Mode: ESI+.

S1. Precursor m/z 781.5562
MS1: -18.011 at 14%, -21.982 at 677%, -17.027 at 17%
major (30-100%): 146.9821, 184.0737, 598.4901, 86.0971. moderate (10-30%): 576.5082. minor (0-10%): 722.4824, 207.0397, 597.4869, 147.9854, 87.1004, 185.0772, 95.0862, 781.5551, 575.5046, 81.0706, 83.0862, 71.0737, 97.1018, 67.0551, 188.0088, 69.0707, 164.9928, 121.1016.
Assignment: Likely the lipid PC 34:2 (C42H80NO8P, [M+Na]+). The selected precursor is its M+1 isotope peak. (p = 0.78). Retention time: 590 s. Collision energy 27.5.

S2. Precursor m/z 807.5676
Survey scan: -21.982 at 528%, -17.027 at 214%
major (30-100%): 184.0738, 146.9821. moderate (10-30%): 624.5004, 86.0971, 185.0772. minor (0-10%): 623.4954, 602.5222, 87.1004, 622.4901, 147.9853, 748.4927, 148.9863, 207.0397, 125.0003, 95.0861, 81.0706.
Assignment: Tentative composition C45H80N2O8P+. This ion alone may not settle the call. (p = 0.76). Retention time: 590 s. Collision energy 27.5.
Peak formulas, by exact mass: m/z 86.0971 C5H12N+; m/z 184.0738 C5H15NO4P+; m/z 624.5004 C40H66NO4+

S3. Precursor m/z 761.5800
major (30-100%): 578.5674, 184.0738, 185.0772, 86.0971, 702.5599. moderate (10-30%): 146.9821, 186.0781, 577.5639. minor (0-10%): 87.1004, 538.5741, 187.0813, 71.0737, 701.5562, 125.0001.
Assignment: Tentative composition C41H82N2O8P+. The spectrum may be mixed. Retention time: 591 s. Collision energy 27.5.
Peak formulas, by exact mass: m/z 86.0971 C5H12N+; m/z 184.0738 C5H15NO4P+

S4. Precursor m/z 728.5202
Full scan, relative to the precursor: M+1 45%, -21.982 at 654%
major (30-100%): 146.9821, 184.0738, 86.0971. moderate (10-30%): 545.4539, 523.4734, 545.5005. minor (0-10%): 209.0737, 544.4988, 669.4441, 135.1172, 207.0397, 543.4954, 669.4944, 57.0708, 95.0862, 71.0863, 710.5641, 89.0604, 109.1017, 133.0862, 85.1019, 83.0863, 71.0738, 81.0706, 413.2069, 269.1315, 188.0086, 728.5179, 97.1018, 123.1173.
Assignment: Likely formula C38H76NO8P ([M+Na]+, ion C38H76NNaO8P+). Class: Glycerophospholipids. (p = 0.89). Retention time: 592 s. Collision energy 27.5.
Peak formulas, by exact mass: m/z 57.0708 C4H9+; m/z 71.0863 C5H11+; m/z 86.0971 C5H12N+; m/z 95.0862 C7H11+; m/z 109.1017 C8H13+; m/z 135.1172 C10H15+; m/z 146.9821 C2H5NaO4P+; m/z 207.0397 C5H13NaO5P+; m/z 523.4734 C33H63O4+; m/z 545.4539 C33H62NaO4+; m/z 728.5179 C38H76NNaO8P+ (precursor)

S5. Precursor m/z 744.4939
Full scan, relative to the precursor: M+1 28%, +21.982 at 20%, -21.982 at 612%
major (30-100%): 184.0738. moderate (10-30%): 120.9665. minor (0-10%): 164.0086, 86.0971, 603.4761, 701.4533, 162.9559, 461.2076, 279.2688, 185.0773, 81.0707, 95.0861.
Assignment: Tentative composition C41H72NNaO7P+. (p = 0.54). Retention time: 593 s. Collision energy 27.5.
Peak formulas, by exact mass: m/z 86.0971 C5H12N+; m/z 164.0086 C2H8NNaO4P+; m/z 603.4761 C39H64NaO3+; m/z 701.4533 C39H67NaO7P+ (loss of C2H5N)

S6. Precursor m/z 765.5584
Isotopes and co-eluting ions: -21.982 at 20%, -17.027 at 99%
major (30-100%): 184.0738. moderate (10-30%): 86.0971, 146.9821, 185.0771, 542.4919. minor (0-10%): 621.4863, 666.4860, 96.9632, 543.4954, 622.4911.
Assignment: A weak lead: PE O-38:7, C43H74NO7P, [M+NH4]+. This ion alone may not settle the call. (p = 0.53). Retention time: 596 s. Collision energy 27.5.
Peak formulas, by exact mass: m/z 86.0971 C5H12N+; m/z 184.0738 C5H15NO4P+

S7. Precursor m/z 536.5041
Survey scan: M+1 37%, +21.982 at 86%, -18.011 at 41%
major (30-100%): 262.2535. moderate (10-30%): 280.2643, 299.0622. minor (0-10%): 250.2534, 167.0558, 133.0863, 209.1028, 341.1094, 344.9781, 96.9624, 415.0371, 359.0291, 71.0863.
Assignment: A weak lead: Cer 34:2;O2, C34H65NO3, [M+H]+. (p = 0.50). Retention time: 599 s. Collision energy 27.5.
Peak formulas, by exact mass: m/z 250.2534 C17H32N+; m/z 262.2535 C18H32N+; m/z 280.2643 C18H34NO+

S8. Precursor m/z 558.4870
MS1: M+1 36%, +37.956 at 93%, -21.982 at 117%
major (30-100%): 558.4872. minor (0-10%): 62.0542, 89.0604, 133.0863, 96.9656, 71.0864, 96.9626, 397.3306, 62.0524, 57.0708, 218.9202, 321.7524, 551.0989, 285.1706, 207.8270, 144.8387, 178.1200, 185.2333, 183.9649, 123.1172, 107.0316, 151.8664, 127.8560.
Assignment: Tentative composition C34H65NNaO3+. This ion alone may not settle the call. Retention time: 599 s. Collision energy 27.5.

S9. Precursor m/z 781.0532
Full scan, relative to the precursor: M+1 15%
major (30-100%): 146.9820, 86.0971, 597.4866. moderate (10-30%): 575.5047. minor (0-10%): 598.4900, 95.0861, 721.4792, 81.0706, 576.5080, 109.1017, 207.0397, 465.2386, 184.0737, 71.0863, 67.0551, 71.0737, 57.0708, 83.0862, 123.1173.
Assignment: Small ions: 95.0861 C7H11+, 86.0971 C5H12N+, 81.0706 C6H9+. No confident formula. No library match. Retention time: 600 s. Collision energy 27.5.

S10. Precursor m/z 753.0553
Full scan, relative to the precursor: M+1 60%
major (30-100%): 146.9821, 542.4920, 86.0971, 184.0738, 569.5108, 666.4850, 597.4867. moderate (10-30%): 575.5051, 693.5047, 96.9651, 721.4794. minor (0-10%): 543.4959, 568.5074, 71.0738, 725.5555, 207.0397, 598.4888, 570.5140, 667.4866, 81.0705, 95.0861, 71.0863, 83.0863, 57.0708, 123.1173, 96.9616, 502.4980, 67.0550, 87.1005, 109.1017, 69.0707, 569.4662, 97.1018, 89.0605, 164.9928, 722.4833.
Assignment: Reads as multiply charged ion. This ion alone may not settle the call. (p = 0.90). Retention time: 602 s. Collision energy 27.5.

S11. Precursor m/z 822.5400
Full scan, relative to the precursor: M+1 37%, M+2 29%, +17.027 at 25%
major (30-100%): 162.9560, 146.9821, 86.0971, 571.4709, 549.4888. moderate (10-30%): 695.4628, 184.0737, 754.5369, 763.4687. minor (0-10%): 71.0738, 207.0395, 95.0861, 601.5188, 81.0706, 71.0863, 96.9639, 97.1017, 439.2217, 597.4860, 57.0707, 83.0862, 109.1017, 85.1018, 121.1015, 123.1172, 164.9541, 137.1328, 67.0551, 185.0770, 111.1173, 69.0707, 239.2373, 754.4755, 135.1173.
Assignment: Losses from the precursor: C3H9N to 763.4687. Small ions: 95.0861 C7H11+, 86.0971 C5H12N+. No confident formula. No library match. Retention time: 602 s. Collision energy 27.5.

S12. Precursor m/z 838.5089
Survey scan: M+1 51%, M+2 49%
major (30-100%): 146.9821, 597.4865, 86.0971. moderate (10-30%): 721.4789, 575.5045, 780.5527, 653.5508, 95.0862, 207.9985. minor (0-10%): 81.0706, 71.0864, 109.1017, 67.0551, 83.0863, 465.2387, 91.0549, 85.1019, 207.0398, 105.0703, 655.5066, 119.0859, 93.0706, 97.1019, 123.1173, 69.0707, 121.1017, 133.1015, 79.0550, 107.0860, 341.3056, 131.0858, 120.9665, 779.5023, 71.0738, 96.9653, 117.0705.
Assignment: Small ions: 109.1017 C8H13+, 95.0862 C7H11+, 91.0549 C7H7+, 86.0971 C5H12N+, 83.0863 C6H11+, 81.0706 C6H9+. No confident formula. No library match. Retention time: 604 s. Collision energy 27.5.

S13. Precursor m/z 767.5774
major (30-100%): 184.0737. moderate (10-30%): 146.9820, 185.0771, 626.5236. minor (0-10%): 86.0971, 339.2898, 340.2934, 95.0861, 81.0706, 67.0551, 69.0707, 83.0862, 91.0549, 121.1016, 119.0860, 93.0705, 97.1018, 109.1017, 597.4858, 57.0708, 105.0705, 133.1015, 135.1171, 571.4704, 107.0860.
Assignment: The ion is C44H81NO7P+. Class: Glycerophospholipids. The selected precursor is its M+1 isotope peak. (p = 0.97) The spectrum may be mixed. Retention time: 607 s. Collision energy 27.5.

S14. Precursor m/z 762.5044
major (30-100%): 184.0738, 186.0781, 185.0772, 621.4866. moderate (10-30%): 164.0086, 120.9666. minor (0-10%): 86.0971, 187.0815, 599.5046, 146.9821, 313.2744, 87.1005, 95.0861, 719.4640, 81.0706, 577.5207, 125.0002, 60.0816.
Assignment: Tentative composition C41H74NNaO8P+. Class: Glycerophospholipids. (p = 0.74) The spectrum may be mixed. Retention time: 607 s. Collision energy 27.5.
Peak formulas, by exact mass: m/z 86.0971 C5H12N+; m/z 146.9821 C2H5NaO4P+; m/z 164.0086 C2H8NNaO4P+; m/z 313.2744 C19H37O3+; m/z 621.4866 C39H66NaO4+

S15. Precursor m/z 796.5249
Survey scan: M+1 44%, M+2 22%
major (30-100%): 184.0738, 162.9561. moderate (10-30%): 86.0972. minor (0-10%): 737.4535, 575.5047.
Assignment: Likely the lipid PC 34:2 (C42H80NO8P, [M+K]+). This ion alone may not settle the call. (p = 0.89). Retention time: 608 s. Collision energy 27.5.
Peak formulas, by exact mass: m/z 86.0972 C5H12N+; m/z 162.9561 C2H5KO4P+; m/z 737.4535 C39H71KO8P+ (loss of C3H9N)

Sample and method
Organism or sample type: Homo sapiens
Instrument: Thermo Q Exactive Orbitrap
Clinical group: healthy
Extract: acetonitrile phase (polar lipids)
Material: adipose tissue
Sample: chromatography: Reversed phase; Thermo Accucore C18 (150 x 2.1mm,2.6um); extraction phase: ACN; sample source: Gluteal WAT
Data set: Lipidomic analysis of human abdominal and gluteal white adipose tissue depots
